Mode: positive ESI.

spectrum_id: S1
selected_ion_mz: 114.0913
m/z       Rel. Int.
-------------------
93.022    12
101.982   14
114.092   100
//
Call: Ion formula C6H12NO+; adduct and structure open. This scan alone may not settle the call. Observed at 121 s.

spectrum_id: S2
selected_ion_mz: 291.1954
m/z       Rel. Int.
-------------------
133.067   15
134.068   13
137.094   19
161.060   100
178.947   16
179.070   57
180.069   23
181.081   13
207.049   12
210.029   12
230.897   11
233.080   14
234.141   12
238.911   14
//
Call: [M+H]+ of C18H26O3; a weak lead is Octinoxate, CCCCC(CC)COC(=O)C=Cc1ccc(OC)cc1 or something close to it. Observed at 129 s.

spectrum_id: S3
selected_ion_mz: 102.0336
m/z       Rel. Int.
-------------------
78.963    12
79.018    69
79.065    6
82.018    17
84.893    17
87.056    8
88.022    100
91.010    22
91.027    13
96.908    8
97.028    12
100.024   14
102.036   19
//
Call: No confident formula. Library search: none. Observed at 229 s.

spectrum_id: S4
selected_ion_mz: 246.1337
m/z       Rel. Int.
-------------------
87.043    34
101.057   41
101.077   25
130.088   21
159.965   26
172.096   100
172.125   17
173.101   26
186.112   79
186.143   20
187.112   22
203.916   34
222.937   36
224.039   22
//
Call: Ion formula probably C11H20NO5+. Much of the strong signal is not assigned to this ion. Observed at 171 s.

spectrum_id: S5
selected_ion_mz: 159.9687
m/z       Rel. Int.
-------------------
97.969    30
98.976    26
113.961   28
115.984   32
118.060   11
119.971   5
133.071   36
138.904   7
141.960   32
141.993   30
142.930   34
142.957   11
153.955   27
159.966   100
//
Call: Reads as inorganic or metal-containing ion. This scan alone may not settle the call. Confidence 0.75. Observed at 135 s.

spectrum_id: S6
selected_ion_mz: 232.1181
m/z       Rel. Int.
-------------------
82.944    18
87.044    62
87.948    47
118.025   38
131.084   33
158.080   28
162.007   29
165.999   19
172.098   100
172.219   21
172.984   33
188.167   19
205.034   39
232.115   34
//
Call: Ion formula probably C10H18NO5+. This scan alone may not settle the call. Observed at 207 s.

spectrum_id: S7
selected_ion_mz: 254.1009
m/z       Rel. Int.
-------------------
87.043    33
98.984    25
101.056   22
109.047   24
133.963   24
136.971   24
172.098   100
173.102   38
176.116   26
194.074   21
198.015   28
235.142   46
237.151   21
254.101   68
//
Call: Ion formula probably C10H17NNaO5+. Another ion of the same compound would help confirm this. Much of the strong signal is not assigned to this ion. Observed at 217 s.

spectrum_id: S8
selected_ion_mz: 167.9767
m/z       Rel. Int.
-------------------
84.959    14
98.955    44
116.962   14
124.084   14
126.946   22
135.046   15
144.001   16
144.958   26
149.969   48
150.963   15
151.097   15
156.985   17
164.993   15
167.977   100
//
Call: No confident formula. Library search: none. Observed at 83 s.

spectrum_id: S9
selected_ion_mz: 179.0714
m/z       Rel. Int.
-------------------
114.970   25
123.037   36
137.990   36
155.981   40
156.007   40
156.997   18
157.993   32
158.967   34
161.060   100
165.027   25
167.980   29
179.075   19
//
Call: Ion formula probably C10H11O3+. Much of the strong signal is not assigned to this ion. Observed at 218 s.

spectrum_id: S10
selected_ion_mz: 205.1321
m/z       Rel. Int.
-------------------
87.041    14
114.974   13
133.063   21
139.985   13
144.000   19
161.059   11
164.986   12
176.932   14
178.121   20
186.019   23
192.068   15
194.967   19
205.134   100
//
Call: Ion formula C10H18N2NaO+; adduct and structure open. Another ion of the same compound would help confirm this. Observed at 199 s.

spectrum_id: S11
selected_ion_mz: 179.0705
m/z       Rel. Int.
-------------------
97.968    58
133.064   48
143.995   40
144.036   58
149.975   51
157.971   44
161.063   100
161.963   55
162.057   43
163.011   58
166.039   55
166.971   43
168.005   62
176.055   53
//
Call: C10H11O3+; most likely C10H10O3 as [M+H]+. No structure assigned. Much of the strong signal is not assigned to this ion. Observed at 110 s.

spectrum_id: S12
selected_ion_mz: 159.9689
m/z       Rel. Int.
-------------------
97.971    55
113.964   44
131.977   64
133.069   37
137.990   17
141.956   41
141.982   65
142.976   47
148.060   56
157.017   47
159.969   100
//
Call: Reads as inorganic or metal-containing ion. This scan alone may not settle the call. Confidence 0.74. Observed at 133 s.

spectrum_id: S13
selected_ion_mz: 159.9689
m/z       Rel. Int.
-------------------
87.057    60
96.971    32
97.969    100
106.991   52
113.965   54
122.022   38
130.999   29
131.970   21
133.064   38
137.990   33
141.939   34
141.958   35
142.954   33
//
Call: Reads as inorganic or metal-containing ion. This scan alone may not settle the call. Confidence 0.73. Observed at 142 s.

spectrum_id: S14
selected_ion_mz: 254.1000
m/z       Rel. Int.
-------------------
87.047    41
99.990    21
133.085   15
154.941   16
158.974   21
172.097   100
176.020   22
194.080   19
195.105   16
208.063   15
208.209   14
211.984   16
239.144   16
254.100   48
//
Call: Ion formula probably C10H17NNaO5+. Another ion of the same compound would help confirm this. Much of the strong signal is not assigned to this ion. Observed at 122 s.

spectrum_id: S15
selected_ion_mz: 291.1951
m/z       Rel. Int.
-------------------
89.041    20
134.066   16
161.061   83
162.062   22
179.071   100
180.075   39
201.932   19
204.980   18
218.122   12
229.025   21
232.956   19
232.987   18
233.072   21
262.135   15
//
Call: [M+H]+ of C18H26O3; probably Octinoxate, CCCCC(CC)COC(=O)C=Cc1ccc(OC)cc1 or a near isomer. Much of the strong signal is not assigned to this ion. Observed at 138 s.

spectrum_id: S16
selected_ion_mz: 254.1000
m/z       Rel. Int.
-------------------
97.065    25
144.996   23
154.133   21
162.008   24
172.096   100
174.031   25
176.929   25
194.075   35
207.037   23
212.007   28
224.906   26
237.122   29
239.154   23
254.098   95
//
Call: Ion formula probably C10H17NNaO5+. Another ion of the same compound would help confirm this. Much of the strong signal is not assigned to this ion. Observed at 124 s.

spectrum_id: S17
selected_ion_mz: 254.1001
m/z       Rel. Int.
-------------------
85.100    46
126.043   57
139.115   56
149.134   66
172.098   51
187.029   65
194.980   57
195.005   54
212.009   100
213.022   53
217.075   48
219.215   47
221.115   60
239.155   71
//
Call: Small ions: 85.100 C6H13+. No confident formula. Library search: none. Observed at 203 s.

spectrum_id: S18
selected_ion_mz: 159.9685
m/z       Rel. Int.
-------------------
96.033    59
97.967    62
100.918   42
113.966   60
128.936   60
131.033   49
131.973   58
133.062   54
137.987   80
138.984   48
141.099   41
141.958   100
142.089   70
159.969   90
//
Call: Neutral losses: H2O to 141.958, CO to 131.973. No confident formula. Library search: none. Observed at 114 s.

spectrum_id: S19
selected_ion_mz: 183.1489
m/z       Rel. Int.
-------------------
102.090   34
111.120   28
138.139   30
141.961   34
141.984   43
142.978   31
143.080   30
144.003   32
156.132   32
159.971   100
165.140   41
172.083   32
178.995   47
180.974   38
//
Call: Ion formula probably C10H19N2O+. This scan alone may not settle the call. Much of the strong signal is not assigned to this ion. Observed at 270 s.

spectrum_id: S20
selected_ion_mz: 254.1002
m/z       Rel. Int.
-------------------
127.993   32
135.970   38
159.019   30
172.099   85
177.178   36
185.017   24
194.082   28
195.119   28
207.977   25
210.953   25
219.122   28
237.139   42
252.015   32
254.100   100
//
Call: Ion formula probably C10H17NNaO5+. Another ion of the same compound would help confirm this. Much of the strong signal is not assigned to this ion. Observed at 208 s.

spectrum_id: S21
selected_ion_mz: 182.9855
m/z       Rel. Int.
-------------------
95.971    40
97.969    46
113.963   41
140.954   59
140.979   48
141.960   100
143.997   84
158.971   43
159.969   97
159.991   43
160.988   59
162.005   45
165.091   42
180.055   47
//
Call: Reads as inorganic or metal-containing ion. This scan alone may not settle the call. Confidence 0.78. Observed at 147 s.

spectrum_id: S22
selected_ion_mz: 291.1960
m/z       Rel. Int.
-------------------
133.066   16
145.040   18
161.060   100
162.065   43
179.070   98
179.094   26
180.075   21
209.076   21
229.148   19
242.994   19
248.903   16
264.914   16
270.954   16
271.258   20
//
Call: [M+H]+ of C18H26O3; a weak lead is Octinoxate, CCCCC(CC)COC(=O)C=Cc1ccc(OC)cc1 or something close to it. Much of the strong signal is not assigned to this ion. Observed at 136 s.

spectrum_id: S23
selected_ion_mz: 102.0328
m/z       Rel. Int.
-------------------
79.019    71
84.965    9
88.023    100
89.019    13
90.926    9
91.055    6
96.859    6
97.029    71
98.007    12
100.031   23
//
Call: No confident formula. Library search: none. Observed at 120 s.

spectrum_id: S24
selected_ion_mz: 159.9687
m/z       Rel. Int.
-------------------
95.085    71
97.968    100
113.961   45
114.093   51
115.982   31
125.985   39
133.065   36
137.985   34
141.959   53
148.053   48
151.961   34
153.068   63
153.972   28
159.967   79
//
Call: Reads as inorganic or metal-containing ion. This scan alone may not settle the call. Confidence 0.74. Observed at 53 s.

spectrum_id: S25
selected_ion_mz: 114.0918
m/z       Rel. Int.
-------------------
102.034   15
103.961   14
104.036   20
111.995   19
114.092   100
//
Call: Ion formula probably C6H12NO+. Observed at 127 s.

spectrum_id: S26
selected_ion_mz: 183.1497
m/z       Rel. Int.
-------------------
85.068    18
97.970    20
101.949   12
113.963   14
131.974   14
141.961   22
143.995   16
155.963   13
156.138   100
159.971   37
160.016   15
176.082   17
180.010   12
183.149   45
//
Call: C10H19N2O+; most likely C10H18N2O as [M+H]+. No structure assigned. Much of the strong signal is not assigned to this ion. Observed at 199 s.

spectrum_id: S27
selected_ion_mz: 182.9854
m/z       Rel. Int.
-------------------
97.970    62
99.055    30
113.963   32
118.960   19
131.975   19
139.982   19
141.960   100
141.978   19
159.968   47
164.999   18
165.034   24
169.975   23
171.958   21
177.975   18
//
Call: Reads as inorganic or metal-containing ion. This scan alone may not settle the call. Confidence 0.78. Observed at 50 s.

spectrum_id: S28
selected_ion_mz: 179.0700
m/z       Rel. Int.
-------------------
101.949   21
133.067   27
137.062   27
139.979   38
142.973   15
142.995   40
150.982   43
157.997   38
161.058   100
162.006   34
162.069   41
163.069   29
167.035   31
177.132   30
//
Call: Ion formula probably C10H11O3+. Much of the strong signal is not assigned to this ion. Observed at 240 s.

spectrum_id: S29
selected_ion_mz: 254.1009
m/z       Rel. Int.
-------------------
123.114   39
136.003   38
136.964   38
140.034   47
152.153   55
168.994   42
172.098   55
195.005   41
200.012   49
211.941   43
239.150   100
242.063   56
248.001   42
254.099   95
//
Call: Ion formula probably C10H17NNaO5+. Another ion of the same compound would help confirm this. Much of the strong signal is not assigned to this ion. Observed at 236 s.

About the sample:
Organism: Pan troglodytes
Mass spectrometer: maXis
Study design: Skin swabs from Hadza people and from chimpanzees, plus environmental items such as repellents, were profiled by untargeted LC-MS/MS. The design compares skin of different body sites and species against control blanks.
Preparation in this study: Skin swabs extracted; C18 reversed-phase LC-MS/MS, positive mode, maXis qTOF.
Method: C18 reversed-phase, positive mode, maXis
Material: skin swab
Study: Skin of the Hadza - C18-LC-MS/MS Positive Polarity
Tags: food, honey, plants, environment
Repository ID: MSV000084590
